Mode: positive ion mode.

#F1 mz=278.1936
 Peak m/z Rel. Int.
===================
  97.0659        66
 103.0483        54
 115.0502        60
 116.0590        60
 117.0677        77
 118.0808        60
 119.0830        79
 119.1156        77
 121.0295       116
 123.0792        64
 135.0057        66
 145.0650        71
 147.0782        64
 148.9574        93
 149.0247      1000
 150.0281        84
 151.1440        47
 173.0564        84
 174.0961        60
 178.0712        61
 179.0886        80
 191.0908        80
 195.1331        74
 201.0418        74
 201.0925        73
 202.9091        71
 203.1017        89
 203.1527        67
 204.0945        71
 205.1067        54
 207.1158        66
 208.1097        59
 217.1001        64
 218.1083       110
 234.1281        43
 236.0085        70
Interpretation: Ion formula probably C20H24N+. A better scan would help confirm this. Elutes at 453 s.

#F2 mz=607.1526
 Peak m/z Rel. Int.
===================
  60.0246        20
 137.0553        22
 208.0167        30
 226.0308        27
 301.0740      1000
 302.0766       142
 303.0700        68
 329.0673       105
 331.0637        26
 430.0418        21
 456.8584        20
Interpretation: Formula candidates: C25H27N4O14+ (score 0.09, explains 84%). Elutes at 177 s.

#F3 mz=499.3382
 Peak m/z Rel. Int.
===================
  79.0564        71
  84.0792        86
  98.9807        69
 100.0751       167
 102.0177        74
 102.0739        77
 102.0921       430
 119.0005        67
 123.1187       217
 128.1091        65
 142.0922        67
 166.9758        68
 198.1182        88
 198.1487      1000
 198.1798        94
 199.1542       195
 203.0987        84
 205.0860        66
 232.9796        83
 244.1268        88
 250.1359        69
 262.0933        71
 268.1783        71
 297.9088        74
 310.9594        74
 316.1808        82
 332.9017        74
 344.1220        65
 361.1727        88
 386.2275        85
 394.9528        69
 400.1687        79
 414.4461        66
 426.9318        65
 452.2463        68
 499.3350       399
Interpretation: Low-mass fragments fit 123.1187 C9H15+, 102.0177 C3H4NO3+. Elutes at 188 s.

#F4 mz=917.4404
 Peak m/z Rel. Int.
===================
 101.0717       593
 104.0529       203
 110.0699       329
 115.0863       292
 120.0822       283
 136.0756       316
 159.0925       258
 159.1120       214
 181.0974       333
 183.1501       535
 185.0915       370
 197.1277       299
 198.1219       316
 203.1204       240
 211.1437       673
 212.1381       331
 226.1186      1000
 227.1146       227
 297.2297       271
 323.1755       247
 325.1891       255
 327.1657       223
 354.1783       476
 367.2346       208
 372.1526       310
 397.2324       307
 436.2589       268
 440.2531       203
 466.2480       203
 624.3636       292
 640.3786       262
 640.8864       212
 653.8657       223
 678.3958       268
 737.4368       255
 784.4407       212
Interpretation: Low-mass fragments fit 115.0863 C5H11N2O+, 101.0717 C4H9N2O+. Elutes at 301 s.

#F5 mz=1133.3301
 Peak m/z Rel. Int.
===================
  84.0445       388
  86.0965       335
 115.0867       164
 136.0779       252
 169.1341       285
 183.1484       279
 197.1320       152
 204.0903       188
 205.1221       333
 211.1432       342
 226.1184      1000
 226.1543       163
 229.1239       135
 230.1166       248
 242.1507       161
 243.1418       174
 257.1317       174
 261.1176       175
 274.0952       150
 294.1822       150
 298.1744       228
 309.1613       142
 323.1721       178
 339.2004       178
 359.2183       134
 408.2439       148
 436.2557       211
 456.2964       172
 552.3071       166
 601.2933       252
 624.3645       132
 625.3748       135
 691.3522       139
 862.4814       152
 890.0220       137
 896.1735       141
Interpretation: Low-mass fragments fit 115.0867 C5H11N2O+, 86.0965 C5H12N+. Commonly read as 86.0965 (leucine or isoleucine immonium), though other structures fit. Elutes at 301 s.

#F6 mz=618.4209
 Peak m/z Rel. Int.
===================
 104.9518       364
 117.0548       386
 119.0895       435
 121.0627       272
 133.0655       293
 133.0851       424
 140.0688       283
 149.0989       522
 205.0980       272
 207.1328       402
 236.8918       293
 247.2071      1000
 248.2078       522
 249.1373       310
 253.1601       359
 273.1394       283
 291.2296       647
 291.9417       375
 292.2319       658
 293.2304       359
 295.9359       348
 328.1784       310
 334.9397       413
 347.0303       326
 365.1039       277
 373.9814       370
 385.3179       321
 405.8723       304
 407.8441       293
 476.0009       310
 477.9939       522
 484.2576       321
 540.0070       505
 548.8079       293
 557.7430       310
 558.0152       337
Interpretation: Ion formula probably C32H60NO10+. The call may need more than this one scan. Much of the strong signal is not assigned to this ion. Elutes at 468 s.

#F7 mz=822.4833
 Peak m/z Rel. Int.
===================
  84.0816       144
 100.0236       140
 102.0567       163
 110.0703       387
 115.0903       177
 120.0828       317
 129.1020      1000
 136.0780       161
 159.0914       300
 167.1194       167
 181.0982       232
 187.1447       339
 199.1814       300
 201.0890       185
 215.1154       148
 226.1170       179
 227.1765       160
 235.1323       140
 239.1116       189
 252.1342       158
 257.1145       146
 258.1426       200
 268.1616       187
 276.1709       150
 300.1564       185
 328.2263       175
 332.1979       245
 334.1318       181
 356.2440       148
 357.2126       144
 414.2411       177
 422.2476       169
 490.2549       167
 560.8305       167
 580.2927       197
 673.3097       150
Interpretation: Low-mass fragments fit 102.0567 C4H8NO2+, 84.0816 C5H10N+. Elutes at 277 s.

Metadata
Source: Homo sapiens
Acquired on: maXis
Material: breast milk
Method: RPLC positive mode, maXis impact HD
Data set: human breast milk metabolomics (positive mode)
